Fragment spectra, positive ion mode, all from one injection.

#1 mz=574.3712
70.0658 174 C4H8N+
86.0970 196 C5H12N+
110.0716 648 C5H8N3+
116.0705 51 C5H10NO2+
138.0663 68 C6H8N3O+
166.0611 598 C7H8N3O2+
178.1342 131 C10H16N3+
183.1493 122 C10H19N2O+
190.1337 39
211.1434 125 C9H17N5O+•
218.1802 247
223.1554 253
233.1394 108
234.1234 292 C12H16N3O2+
251.1502 999 C12H19N4O2+
261.1341 147
273.1166 99
279.1455 94 C13H19N4O3+
346.2218 52
364.2340 427 C18H30N5O3+
376.1965 164
461.2844 51
-> C29H48N7O5+; most likely C29H47N7O5 as [M+H]+. No structure assigned. Class: Carboxylic acids and derivatives. Estimated probability 0.90. Observed at 2.6 min.

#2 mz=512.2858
70.0657 999 C4H8N+
86.0970 69 C5H12N+
120.0805 75 C8H10N+
127.0871 139 C6H11N2O+
132.0806 79 C9H10N+
137.0711 56 C7H9N2O+
138.0789 54
155.0816 197 C7H11N2O2+
169.1331 39
183.1494 146 C10H19N2O+
195.1479 41
217.1335 115 C13H17N2O+
217.7828 462
223.1442 45 C12H19N2O2+
229.1548 289 C11H21N2O3+
245.1289 51 C14H17N2O2+
255.1120 135 C13H13N5O+•
256.1444 259 C15H18N3O+
268.1643 62
284.1391 659 C16H18N3O2+
302.1518 46
303.3321 84
-> C27H38N5O5+; most likely C27H37N5O5 as [M+H]+. No structure assigned. Estimated probability 0.82. Observed at 2.6 min.

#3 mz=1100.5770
120.0810 100 C8H10N+
127.0867 112 C6H11N2O+
136.0758 256 C8H10NO+
155.0815 999 C7H11N2O2+
183.1492 889 C10H19N2O+
211.1440 76 C11H19N2O2+
213.0869 87 C9H13N2O4+
217.1336 427 C13H17N2O+
230.1135 660 C9H16N3O4+
235.1440 200 C13H19N2O2+
240.1705 215 C12H22N3O2+
245.1284 224 C14H17N2O2+
252.1342 380 C12H18N3O3+
263.1388 157 C14H19N2O3+
337.2233 908
365.2184 624
399.2023 63
577.2982 95
594.3243 677
609.3388 139
838.4454 138
871.4705 65
-> Tentatively CCC(C)C(NC(=O)C1CCCN1C(=O)CNC(=O)C1CCCN1C(=O)C(Cc1ccccc1)NC(=O)C1CCCN1C(=O)C(Cc1ccc(O)cc1)NC(=O)C(N)C(C)C)C(=O)N1CCCC1C(=O)NC(CC(N)=O)C(=O)O or a related isomer (C55H77N11O13, [M+H]+). Class: Carboxylic acids and derivatives. Estimated probability 0.51. Observed at 2.9 min.
Structure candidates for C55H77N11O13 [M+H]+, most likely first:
  CCC(C)C(NC(=O)C1CCCN1C(=O)CNC(=O)C1CCCN1C(=O)C(Cc1ccccc1)NC(=O)C1CCCN1C(=O)C(Cc1ccc(O)cc1)NC(=O)C(N)C(C)C)C(=O)N1CCCC1C(=O)NC(CC(N)=O)C(=O)O (20%)
  none of these (80%)

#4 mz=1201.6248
120.0810 95 C8H10N+
127.0866 118 C6H11N2O+
136.0758 248 C8H10NO+
155.0815 900 C7H11N2O2+
173.1284 96 C8H17N2O2+
183.1493 842 C10H19N2O+
212.1033 145 C9H14N3O3+
217.1332 414 C13H17N2O+
230.1135 230 C9H16N3O4+
235.1447 113 C13H19N2O2+
240.1709 209 C12H22N3O2+
245.1281 256 C14H17N2O2+
252.1343 387 C12H18N3O3+
263.1385 98
313.1506 91
331.1613 322
337.2230 999
365.2184 575
594.3264 279
609.3402 183
695.3716 532
939.4958 126
-> Tentatively CCC(C)C(NC(=O)C1CCCN1C(=O)CNC(=O)C1CCCN1C(=O)C(Cc1ccccc1)NC(=O)C1CCCN1C(=O)C(N)Cc1ccc(O)cc1)C(=O)N1CCCC1C(=O)NC(CC(N)=O)C(=O)NC(CO)C(=O)NC(CC(C)C)C(=O)O or a related isomer (C59H84N12O15, [M+H]+). Estimated probability 0.50. Observed at 2.9 min.

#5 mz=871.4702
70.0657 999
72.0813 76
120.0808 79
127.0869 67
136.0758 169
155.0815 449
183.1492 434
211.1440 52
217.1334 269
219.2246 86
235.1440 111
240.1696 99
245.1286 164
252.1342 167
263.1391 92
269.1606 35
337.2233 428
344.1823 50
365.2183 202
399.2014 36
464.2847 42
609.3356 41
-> Low-mass fragments fit 155.0815 C7H11N2O2+, 136.0758 C8H10NO+, 127.0869 C6H11N2O+, 120.0808 C8H10N+, 72.0813 C4H10N+, 70.0657 C4H8N+. Possible markers: 136.0758 (tyrosine immonium), 70.0657 (proline immonium). Observed at 2.9 min.

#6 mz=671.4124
70.0657 999 C4H8N+
72.0813 126 C4H10N+
86.0971 26
98.0605 103 C5H8NO+
120.0809 330 C8H10N+
126.0550 163 C6H8NO2+
167.1178 42 C9H15N2O+
171.1491 66 C9H19N2O+
185.1650 17
195.1126 89 C10H15N2O2+
197.1290 15
199.1440 44 C10H19N2O2+
213.1601 16
217.1335 336 C13H17N2O+
219.8779 30
245.1283 204 C14H17N2O2+
263.1388 147 C14H19N2O3+
279.1698 160 C13H21N5O2+•
342.1802 49
360.1915 211 C19H26N3O4+
376.2227 224
473.2754 900 C25H37N4O5+
-> Tentatively CC(C)CC(NC(=O)C(Cc1ccccc1)NC(=O)C1CCCN1C(=O)C1CCCN1C(=O)C(NC(=O)C(N)C(C)C)C(C)C)C(=O)O or a related isomer (C35H54N6O7, [M+H]+). Class: Polypeptides. Estimated probability 0.61. Observed at 3.0 min.
Structure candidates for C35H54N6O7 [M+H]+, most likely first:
  CC(C)CC(NC(=O)C(Cc1ccccc1)NC(=O)C1CCCN1C(=O)C1CCCN1C(=O)C(NC(=O)C(N)C(C)C)C(C)C)C(=O)O (61%)
  CCC(C)C(NC(=O)C(Cc1ccccc1)NC(=O)C1CCCN1C(=O)C1CCCN1C(=O)C(NC(=O)C(N)C(C)C)C(C)C)C(=O)O (in silico) (4%)
  none of these (35%)

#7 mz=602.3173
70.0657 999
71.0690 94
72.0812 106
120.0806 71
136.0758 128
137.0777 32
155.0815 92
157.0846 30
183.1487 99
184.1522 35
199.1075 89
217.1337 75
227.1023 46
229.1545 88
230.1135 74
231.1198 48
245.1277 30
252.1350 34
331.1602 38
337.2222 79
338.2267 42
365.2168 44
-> Low-mass fragments fit 155.0815 C7H11N2O2+, 136.0758 C8H10NO+, 120.0806 C8H10N+, 72.0812 C4H10N+, 70.0657 C4H8N+. Possible markers: 70.0657 (proline immonium). Observed at 3.0 min.

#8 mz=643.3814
70.0657 999 C4H8N+
86.0966 21
112.0324 18
115.0867 25
120.0805 29
127.0862 53 C6H11N2O+
155.0816 93 C7H11N2O2+
171.1123 22
183.1490 33
183.7763 21
217.1337 223 C13H17N2O+
219.0600 41
219.0867 94 C9H15O6+
229.1548 440 C11H21N2O3+
235.8667 18
237.8284 17
245.1280 31
268.1649 48
274.1543 57
302.1474 21
303.3309 19
387.2403 76 C21H31N4O3+
-> C33H51N6O7+; most likely C33H50N6O7 as [M+H]+. No structure assigned. Class: Polypeptides. Estimated probability 0.75. Observed at 3.0 min.
Structure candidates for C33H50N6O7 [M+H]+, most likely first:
  CCC(C)C(NC(=O)C1CCCN1C(=O)C(Cc1ccccc1)NC(=O)C1CCCN1C(=O)CN)C(=O)NC(CC(C)C)C(=O)O (18%)
  CCC(C)C(NC(=O)C(NC(=O)C1CCCN1C(=O)C(Cc1ccccc1)NC(=O)C1CCCN1C(=O)CN)C(C)CC)C(=O)O (12%)
  none of these (70%)

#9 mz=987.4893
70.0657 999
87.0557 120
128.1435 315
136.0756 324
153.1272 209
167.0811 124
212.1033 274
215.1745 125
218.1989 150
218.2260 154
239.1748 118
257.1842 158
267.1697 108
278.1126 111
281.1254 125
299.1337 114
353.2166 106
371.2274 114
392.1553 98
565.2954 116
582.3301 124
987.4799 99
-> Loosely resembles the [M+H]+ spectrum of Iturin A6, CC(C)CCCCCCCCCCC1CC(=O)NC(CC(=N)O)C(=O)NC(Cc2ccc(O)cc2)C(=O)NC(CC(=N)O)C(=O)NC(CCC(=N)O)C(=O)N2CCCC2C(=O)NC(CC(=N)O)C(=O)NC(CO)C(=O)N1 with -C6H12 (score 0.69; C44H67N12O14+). Low-mass fragments fit 153.1272 C10H17O+, 136.0756 C8H10NO+, 128.1435 C8H18N+, 87.0557 C3H7N2O+, 70.0657 C4H8N+. Possible markers: 136.0756 (tyrosine immonium), 70.0657 (proline immonium). Observed at 3.1 min.

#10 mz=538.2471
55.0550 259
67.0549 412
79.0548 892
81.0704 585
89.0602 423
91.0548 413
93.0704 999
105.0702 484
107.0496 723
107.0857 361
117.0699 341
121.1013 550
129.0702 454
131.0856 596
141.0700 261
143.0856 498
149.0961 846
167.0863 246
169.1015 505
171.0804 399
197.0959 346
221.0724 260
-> Formula candidates: C27H40NO8S+ (score 0.81, explains 100%). Assuming C27H40NO8S+: fragment formulas: 197.0959 C14H13O+, 171.0804 C12H11O+, 169.1015 C13H13+, 167.0863 C13H11+, 149.0961 C10H13O+, 143.0856 C11H11+, 141.0700 C11H9+, 131.0856 C10H11+, 129.0702 C10H9+, 121.1013 C9H13+, 117.0699 C9H9+, 107.0857 C8H11+, 107.0496 C7H7O+, 105.0702 C8H9+, 93.0704 C7H9+, 91.0548 C7H7+, 81.0704 C6H9+, 79.0548 C6H7+, 67.0549 C5H7+, 55.0550 C4H7+. Observed at 3.2 min.

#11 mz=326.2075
70.0657 999 C4H8N+
72.0813 21
98.0603 54 C5H8NO+
126.0548 27
229.1546 519 C11H21N2O3+ (loss of C5H7NO)
326.2076 110 C16H28N3O4+ precursor
-> Tentatively Pro-Pro-Ile, CCC(C)C(NC(=O)C1CCCN1C(=O)C1CCCN1)C(=O)O or a related isomer (C16H27N3O4, [M+H]+). Class: Polypeptides. Estimated probability 0.52. Observed at 3.3 min.
Structure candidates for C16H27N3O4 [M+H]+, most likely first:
  Pro-Pro-Ile, CCC(C)C(NC(=O)C1CCCN1C(=O)C1CCCN1)C(=O)O (10%)
  Pro-Pro-Leu, CC(C)CC(NC(=O)C1CCCN1C(=O)C1CCCN1)C(=O)O (8%)
  none of these (82%)

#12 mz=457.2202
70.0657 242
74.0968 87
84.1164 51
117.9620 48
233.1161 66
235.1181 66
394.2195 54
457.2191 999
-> Low-mass fragments fit 74.0968 C4H12N+, 70.0657 C4H8N+. Possible markers: 70.0657 (proline immonium). Observed at 3.4 min.

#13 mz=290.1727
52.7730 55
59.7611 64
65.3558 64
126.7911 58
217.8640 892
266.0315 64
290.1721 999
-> Composition C15H25NNaO3+; not identified further. Another ion of the same compound would help confirm this. Observed at 3.5 min.

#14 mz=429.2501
69.0701 60 C5H9+
70.0658 165 C4H8N+
72.0812 118 C4H10N+
86.0970 490 C5H12N+
130.0655 104 C9H8N+
132.0810 118 C9H10N+
144.0807 199 C10H10N+
157.0760 84 C10H9N2+
158.0840 528 C10H10N2+•
159.0917 71 C10H11N2+
171.0916 621 C11H11N2+
181.0986 54
182.0987 57
185.0924 53 C8H13N2O3+
199.0867 134 C12H11N2O+
210.1267 64
227.1542 704 C15H19N2+
284.1764 59 C17H22N3O+
298.1757 999 C14H24N3O4+
312.1700 64
316.1645 444
429.2459 64 C23H33N4O4+ precursor
-> C23H33N4O4+; most likely C23H32N4O4 as [M+H]+. No structure assigned. Estimated probability 0.83. Observed at 3.5 min.

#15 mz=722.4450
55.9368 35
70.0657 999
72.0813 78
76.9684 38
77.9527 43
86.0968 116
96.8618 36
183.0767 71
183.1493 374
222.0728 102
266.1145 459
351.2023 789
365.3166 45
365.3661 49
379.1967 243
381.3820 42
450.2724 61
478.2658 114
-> Low-mass fragments fit 86.0968 C5H12N+, 72.0813 C4H10N+, 70.0657 C4H8N+. Possible markers: 70.0657 (proline immonium). Observed at 3.8 min.

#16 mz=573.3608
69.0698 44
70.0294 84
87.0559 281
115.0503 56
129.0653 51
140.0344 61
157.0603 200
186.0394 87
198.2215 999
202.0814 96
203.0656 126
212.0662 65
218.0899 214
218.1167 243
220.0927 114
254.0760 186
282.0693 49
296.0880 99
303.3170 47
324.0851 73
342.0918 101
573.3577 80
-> Formula candidates: C26H49N6O8+ (score 0.27, explains 85%). Low-mass fragments fit 140.0344 C6H6NO3+, 115.0503 C4H7N2O2+, 87.0559 C3H7N2O+. Observed at 3.9 min.

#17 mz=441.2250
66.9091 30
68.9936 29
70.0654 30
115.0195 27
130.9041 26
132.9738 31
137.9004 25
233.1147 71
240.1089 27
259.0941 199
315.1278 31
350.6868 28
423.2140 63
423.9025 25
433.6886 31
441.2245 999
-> Losses from the precursor: H2O to 423.2140. Low-mass fragments fit 70.0654 C4H8N+. Possible markers: 70.0654 (proline immonium). Observed at 4.0 min.

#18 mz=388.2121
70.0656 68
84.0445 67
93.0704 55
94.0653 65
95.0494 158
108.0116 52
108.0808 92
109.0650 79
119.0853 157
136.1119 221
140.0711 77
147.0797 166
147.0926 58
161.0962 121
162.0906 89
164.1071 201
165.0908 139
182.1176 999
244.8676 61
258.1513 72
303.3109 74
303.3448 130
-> Low-mass fragments fit 164.1071 C10H14NO+, 140.0711 C7H10NO2+, 136.1119 C9H14N+, 119.0853 C9H11+, 109.0650 C7H9O+, 108.0808 C7H10N+, 95.0494 C6H7O+, 94.0653 C6H8N+, 93.0704 C7H9+, 84.0445 C4H6NO+, 70.0656 C4H8N+. Observed at 4.1 min.

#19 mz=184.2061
55.0550 397 C4H7+
57.0705 79 C4H9+
69.0705 508 C5H9+
70.0658 89 C4H8N+
73.0097 37
83.0862 279 C6H11+
97.1014 152 C7H13+ (loss of C5H13N)
113.0081 41
116.0709 60
117.9796 45
127.1018 48
184.2061 999 C12H26N+ precursor
-> C12H26N+; most likely C12H25N as [M+H]+. No structure assigned. Estimated probability 0.82. Observed at 4.1 min.

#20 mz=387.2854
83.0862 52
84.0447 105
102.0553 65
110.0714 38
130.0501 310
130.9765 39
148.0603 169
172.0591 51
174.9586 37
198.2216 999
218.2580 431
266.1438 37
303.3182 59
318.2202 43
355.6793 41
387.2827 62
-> Low-mass fragments fit 130.0501 C5H8NO3+, 102.0553 C4H8NO2+, 84.0447 C4H6NO+, 83.0862 C6H11+. Observed at 4.2 min.

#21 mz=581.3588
69.0704 63 C5H9+
70.0657 999 C4H8N+
84.0808 77 C5H10N+
93.0699 93 C7H9+
105.0701 115 C8H9+
108.0808 88 C7H10N+
117.0701 64 C9H9+
119.0857 154 C9H11+
136.1118 62 C9H14N+
143.0857 65 C11H11+
146.0948 72
147.1164 96 C11H15+
159.1160 75
182.1171 237 C10H16NO2+
232.1330 75 C14H18NO2+
303.3321 79
-> Best ion formula, uncertain: C34H49N2O6+. Estimated probability 0.55. Observed at 4.3 min.
Structure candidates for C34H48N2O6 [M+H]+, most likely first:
  C=CC1(C)CC(OC(=O)COc2cccc(CNC(=O)C3CCCN3)c2)C2(C)C(C)CCC3(CCC(=O)C32)C(C)C1O (10%)
  C=CC1(C)CC(OC(=O)COc2ccccc2CNC(=O)C2CCCN2)C2(C)C(C)CCC3(CCC(=O)C32)C(C)C1O (6%)
  none of these (84%)

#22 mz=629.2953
67.0549 620 C5H7+
69.0341 542 C4H5O+
79.0547 482 C6H7+
81.0704 453 C6H9+
85.0289 999 C4H5O2+
91.0548 515 C7H7+
93.0703 423 C7H9+
95.0860 372 C7H11+
97.0291 370 C5H5O2+
101.0237 755 C4H5O3+
105.0702 477 C8H9+
117.0704 405 C9H9+
127.0391 786 C6H7O3+
129.0700 629 C10H9+
131.0855 573 C10H11+
143.0858 485 C11H11+
155.0856 477 C12H11+
157.1015 377 C12H13+
167.0855 442 C13H11+
169.1009 414 C13H13+
181.1013 443 C14H13+
349.2165 476 C24H29O2+
-> Best ion formula, uncertain: C34H45O11+. Estimated probability 0.53. Observed at 4.3 min.

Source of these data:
Listed for the study as a whole: Botrytis cinerea, Bacillus subtilis
Acquired on: Q Exactive HF
Method: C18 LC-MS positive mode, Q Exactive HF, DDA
Study: Botrytis-Bacillus - Interaction
